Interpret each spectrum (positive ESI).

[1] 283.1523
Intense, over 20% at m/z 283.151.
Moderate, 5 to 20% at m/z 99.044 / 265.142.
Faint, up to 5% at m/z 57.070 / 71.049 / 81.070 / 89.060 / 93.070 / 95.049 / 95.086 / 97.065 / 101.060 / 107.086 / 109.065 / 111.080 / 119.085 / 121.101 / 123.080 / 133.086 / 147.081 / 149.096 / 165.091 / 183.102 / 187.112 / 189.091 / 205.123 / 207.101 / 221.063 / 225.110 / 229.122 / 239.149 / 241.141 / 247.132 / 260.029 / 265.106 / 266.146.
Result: Precursor loses H2O to 265.142, C2H2O to 241.141. Small ions: 149.096 C10H13O+, 133.086 C6H13O3+, 123.080 C8H11O+, 119.085 C9H11+, 111.080 C7H11O+, 109.065 C7H9O+, 107.086 C8H11+, 101.060 C5H9O2+, 99.044 C5H7O2+, 97.065 C6H9O+, 95.086 C7H11+, 95.049 C6H7O+, 93.070 C7H9+, 89.060 C4H9O2+, 81.070 C6H9+, 71.049 C4H7O+, 57.070 C4H9+. Candidate ion formulas, none certain: C13H24NaO5+ 0.29. Elutes at 2.4 min.

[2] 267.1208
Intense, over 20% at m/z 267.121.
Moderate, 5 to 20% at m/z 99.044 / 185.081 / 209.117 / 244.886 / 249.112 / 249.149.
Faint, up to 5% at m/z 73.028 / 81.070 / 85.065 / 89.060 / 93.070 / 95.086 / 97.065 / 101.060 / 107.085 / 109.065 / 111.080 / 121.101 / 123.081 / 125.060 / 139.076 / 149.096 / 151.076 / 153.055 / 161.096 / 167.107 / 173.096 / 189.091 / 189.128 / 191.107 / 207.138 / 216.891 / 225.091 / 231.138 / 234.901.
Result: Ion C12H20NaO5+, likely [M+Na]+ of C12H20O5; structure open. This scan alone may not settle the call. Confidence 0.74. Elutes at 2.4 min.
Peaks: 267.121: C12H20NaO5+ precursor | 209.117: C12H17O3+ loss of H3NaO2 | 191.107: C12H15O2+ loss of H5NaO3 | 189.091: C12H13O2+ loss of H7NaO3 | 185.081: C9H13O4+ loss of C3H7NaO | 173.096: C12H13O+ loss of H7NaO4 | 167.107: C10H15O2+ | 161.096: C11H13O+ | 153.055: C8H9O3+ | 151.076: C9H11O2+ | 149.096: C10H13O+ | 139.076: C8H11O2+ | 125.060: C7H9O2+ | 123.081: C8H11O+ | 111.080: C7H11O+ | 109.065: C7H9O+ | 107.085: C8H11+ | 101.060: C5H9O2+ | 99.044: C5H7O2+ | 97.065: C6H9O+ | 95.086: C7H11+ | 93.070: C7H9+ | 89.060: C4H9O2+ | 85.065: C5H9O+ | 81.070: C6H9+ | 73.028: C3H5O2+

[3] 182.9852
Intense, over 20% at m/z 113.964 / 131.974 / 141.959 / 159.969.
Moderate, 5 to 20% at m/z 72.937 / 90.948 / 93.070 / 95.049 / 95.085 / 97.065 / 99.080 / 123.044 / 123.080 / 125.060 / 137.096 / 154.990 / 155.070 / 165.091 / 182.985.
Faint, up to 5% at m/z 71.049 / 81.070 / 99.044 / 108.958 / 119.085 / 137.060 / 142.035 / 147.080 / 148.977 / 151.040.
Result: Likely iron adduct ion: FeC5H7N2O2+. This scan alone may not settle the call. Confidence 0.92. Elutes at 2.4 min.

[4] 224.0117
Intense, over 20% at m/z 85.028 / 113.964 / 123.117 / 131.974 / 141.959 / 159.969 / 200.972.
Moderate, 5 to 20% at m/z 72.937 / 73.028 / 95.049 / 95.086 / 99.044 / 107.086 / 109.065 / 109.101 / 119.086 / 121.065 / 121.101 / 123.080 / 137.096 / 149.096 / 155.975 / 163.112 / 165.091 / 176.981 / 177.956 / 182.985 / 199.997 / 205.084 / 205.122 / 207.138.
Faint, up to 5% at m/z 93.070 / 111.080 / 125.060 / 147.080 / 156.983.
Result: Likely iron adduct ion: FeC7H10N3O2+. Confidence 0.86. Elutes at 2.4 min.

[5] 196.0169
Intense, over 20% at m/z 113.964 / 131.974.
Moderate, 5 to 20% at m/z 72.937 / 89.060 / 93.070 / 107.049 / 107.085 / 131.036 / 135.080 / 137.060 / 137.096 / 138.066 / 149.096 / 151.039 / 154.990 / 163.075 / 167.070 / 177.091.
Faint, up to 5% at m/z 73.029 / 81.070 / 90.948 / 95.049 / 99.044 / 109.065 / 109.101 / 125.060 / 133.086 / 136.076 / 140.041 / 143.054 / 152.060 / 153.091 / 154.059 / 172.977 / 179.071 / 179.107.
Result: Likely iron adduct ion: FeC6H10N3O+. Confidence 0.52. Elutes at 2.5 min.

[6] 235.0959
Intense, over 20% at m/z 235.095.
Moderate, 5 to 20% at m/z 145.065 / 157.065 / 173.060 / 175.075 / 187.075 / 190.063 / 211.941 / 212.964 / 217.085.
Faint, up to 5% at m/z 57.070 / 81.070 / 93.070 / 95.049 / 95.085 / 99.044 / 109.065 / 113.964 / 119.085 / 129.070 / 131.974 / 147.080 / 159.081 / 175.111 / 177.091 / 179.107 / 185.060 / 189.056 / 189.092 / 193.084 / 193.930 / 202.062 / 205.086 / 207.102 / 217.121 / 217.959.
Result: Best ion formula, uncertain: C13H15O4+. This scan alone may not settle the call. Confidence 0.85. Elutes at 2.5 min.
Peaks: 235.095: C13H15O4+ precursor | 217.085: C13H13O3+ loss of H2O | 207.102: C12H15O3+ loss of CO | 205.086: C12H13O3+ loss of CH2O | 202.062: C12H10O3+• | 190.063: C11H10O3+• | 189.092: C12H13O2+ loss of CH2O2 | 187.075: C12H11O2+ loss of CH4O2 | 185.060: C12H9O2+ loss of CH6O2 | 179.107: C11H15O2+ loss of C2O2 | 177.091: C11H13O2+ loss of C2H2O2 | 175.075: C11H11O2+ loss of C2H4O2 | 173.060: C11H9O2+ loss of C2H6O2 | 159.081: C11H11O+ loss of C2H4O3 | 157.065: C11H9O+ loss of C2H6O3 | 147.080: C10H11O+ loss of C3H4O3 | 145.065: C10H9O+ loss of C3H6O3 | 129.070: C10H9+ | 119.085: C9H11+ | 109.065: C7H9O+ | 99.044: C5H7O2+ | 95.085: C7H11+ | 95.049: C6H7O+ | 93.070: C7H9+ | 81.070: C6H9+ | 57.070: C4H9+

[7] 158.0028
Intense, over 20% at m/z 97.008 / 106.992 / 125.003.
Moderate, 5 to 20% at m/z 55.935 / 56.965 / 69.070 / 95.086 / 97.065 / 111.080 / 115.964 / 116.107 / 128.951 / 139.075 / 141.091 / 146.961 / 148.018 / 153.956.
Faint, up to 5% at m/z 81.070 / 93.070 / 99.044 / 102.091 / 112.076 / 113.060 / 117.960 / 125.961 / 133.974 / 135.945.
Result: No annotation. Elutes at 2.5 min.

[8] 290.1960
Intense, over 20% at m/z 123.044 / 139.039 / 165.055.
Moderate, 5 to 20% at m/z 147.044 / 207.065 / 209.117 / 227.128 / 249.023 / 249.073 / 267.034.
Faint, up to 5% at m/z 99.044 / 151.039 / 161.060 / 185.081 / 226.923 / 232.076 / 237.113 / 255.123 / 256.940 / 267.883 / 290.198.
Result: Best ion formula, uncertain: C14H28NO5+. This scan alone may not settle the call. Confidence 0.72. Elutes at 2.2 min.
Peaks: 290.198: C14H28NO5+ precursor | 227.128: C12H19O4+ loss of C2H9NO | 209.117: C12H17O3+ loss of C2H11NO2 | 151.039: C8H7O3+ | 147.044: C9H7O2+ | 139.039: C7H7O3+ | 123.044: C7H7O2+

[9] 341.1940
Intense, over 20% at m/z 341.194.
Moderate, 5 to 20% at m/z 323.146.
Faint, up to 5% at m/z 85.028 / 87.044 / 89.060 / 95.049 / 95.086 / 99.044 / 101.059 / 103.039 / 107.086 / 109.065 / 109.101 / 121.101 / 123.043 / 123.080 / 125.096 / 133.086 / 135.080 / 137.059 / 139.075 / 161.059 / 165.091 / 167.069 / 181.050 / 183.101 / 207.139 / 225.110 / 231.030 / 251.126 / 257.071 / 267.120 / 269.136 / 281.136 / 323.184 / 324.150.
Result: Precursor loses H2O to 323.184. Small ions: 135.080 C9H11O+, 133.086 C6H13O3+, 123.080 C8H11O+, 109.101 C8H13+, 109.065 C7H9O+, 107.086 C8H11+, 103.039 C4H7O3+, 101.059 C5H9O2+, 99.044 C5H7O2+, 95.086 C7H11+, 95.049 C6H7O+, 89.060 C4H9O2+, 87.044 C4H7O2+, 85.028 C4H5O2+. Elutes at 2.5 min.

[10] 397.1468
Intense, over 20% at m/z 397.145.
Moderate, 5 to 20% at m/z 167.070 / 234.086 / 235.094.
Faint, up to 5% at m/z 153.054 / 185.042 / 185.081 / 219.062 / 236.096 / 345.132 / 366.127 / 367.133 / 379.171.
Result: Tentatively Dihydrosyringin, COc1cc(CCCO)cc(OC)c1OC1OC(CO)C(O)C(O)C1O or a related isomer (C17H26O9, [M+Na]+). Confidence 0.51. Elutes at 2.3 min.
Possible structures for C17H26O9 [M+Na]+ (probability): Dihydrosyringin, COc1cc(CCCO)cc(OC)c1OC1OC(CO)C(O)C(O)C1O: 41% | not listed: 59%
Peaks: 397.145: C17H26NaO9+ precursor | 235.094: C11H16NaO4+ | 234.086: C11H15NaO4+• | 219.062: C10H12NaO4+ | 185.081: C9H13O4+ | 185.042: C6H10NaO5+ | 167.070: C9H11O3+ | 153.054: C8H9O3+

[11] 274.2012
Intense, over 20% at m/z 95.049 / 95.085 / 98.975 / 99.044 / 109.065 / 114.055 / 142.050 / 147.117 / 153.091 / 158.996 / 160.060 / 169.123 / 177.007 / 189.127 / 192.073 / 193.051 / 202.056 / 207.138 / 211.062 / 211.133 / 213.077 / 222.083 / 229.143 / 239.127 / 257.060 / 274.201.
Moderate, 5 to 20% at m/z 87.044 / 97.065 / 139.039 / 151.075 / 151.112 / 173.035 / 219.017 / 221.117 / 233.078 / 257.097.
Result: Best ion formula, uncertain: C14H28NO4+. Elutes at 2.5 min.

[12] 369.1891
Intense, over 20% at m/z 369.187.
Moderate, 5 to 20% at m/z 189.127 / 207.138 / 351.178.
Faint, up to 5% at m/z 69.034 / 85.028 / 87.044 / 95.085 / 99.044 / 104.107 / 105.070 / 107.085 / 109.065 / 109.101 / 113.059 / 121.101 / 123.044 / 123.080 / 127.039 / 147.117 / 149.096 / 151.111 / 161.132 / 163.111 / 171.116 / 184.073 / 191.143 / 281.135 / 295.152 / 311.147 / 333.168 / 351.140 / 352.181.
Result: Precursor loses H2O to 351.178. Small ions: 161.132 C12H17+, 151.111 C10H15O+, 149.096 C10H13O+, 147.117 C11H15+, 127.039 C6H7O3+, 123.080 C8H11O+, 123.044 C7H7O2+, 113.059 C6H9O2+, 109.101 C8H13+, 109.065 C7H9O+, 107.085 C8H11+, 105.070 C8H9+, 104.107 C5H14NO+, 99.044 C5H7O2+, 95.085 C7H11+, 87.044 C4H7O2+, 85.028 C4H5O2+, 69.034 C4H5O+. Elutes at 2.5 min.

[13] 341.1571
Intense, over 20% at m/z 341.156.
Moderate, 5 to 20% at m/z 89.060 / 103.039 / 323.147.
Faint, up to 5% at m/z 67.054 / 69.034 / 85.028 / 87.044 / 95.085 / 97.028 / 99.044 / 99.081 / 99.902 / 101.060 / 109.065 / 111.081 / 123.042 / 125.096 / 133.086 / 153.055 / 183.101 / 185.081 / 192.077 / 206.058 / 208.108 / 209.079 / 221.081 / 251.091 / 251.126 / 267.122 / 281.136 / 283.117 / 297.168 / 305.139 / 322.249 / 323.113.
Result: Best ion formula, uncertain: C15H26NaO7+. Confidence 0.69. Elutes at 2.3 min.
Peaks: 341.156: C15H26NaO7+ precursor | 323.147: C15H24NaO6+ loss of H2O | 297.168: C14H26NaO5+ loss of CO2 | 281.136: C13H22NaO5+ loss of C2H4O2 | 267.122: C14H19O5+ loss of CH7NaO2 | 251.126: C12H20NaO4+ loss of C3H6O3 | 221.081: C12H13O4+ | 209.079: C9H14NaO4+ | 208.108: C12H16O3+• | 185.081: C9H13O4+ | 183.101: C10H15O3+ | 153.055: C8H9O3+ | 133.086: C6H13O3+ | 123.042: C5H8NaO2+ | 111.081: C7H11O+ | 109.065: C7H9O+ | 103.039: C4H7O3+ | 101.060: C5H9O2+ | 99.081: C6H11O+ | 99.044: C5H7O2+ | 97.028: C5H5O2+ | 95.085: C7H11+ | 89.060: C4H9O2+ | 87.044: C4H7O2+ | 85.028: C4H5O2+ | 69.034: C4H5O+ | 67.054: C5H7+

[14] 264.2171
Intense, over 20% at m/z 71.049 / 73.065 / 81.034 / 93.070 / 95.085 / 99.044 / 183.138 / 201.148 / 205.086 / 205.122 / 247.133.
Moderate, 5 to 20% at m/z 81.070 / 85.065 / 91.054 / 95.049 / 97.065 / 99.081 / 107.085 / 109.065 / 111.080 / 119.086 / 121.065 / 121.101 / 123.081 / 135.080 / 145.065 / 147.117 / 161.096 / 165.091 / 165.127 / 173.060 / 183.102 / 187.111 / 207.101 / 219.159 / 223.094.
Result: Ion C13H30NO4+, likely [M+NH4]+ of C13H26O4; structure open. Confidence 0.74. Elutes at 2.3 min.
Peaks: 219.159: C11H23O4+ loss of C2H7N | 201.148: C11H21O3+ loss of C2H9NO | 183.138: C11H19O2+ loss of C2H11NO2 | 165.127: C11H17O+ loss of C2H13NO3 | 147.117: C11H15+ | 135.080: C9H11O+ | 123.081: C8H11O+ | 121.065: C8H9O+ | 119.086: C9H11+ | 111.080: C7H11O+ | 109.065: C7H9O+ | 107.085: C8H11+ | 99.081: C6H11O+ | 99.044: C5H7O2+ | 97.065: C6H9O+ | 95.085: C7H11+ | 95.049: C6H7O+ | 93.070: C7H9+ | 91.054: C7H7+ | 85.065: C5H9O+ | 81.070: C6H9+ | 81.034: C5H5O+ | 73.065: C4H9O+ | 71.049: C4H7O+

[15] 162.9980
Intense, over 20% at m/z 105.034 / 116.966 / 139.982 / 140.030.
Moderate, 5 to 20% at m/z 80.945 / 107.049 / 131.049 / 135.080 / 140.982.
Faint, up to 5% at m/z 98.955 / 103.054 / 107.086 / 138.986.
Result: Likely inorganic or metal-containing ion. This scan alone may not settle the call. Confidence 0.78. Elutes at 2.2 min.

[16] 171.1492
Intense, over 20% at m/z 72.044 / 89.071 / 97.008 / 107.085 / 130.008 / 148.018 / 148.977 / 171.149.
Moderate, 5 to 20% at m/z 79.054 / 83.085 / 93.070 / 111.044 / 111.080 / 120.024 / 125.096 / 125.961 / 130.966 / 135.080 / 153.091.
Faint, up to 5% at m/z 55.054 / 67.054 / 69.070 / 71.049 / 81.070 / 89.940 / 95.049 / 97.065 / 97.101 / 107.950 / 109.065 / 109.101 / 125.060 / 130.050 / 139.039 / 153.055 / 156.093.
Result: Best ion formula, uncertain: C9H19N2O+. This scan alone may not settle the call. Elutes at 2.5 min.

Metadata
Mass spectrometer: Q Exactive
Run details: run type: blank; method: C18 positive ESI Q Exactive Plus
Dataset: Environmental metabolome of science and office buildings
Tags: built environment
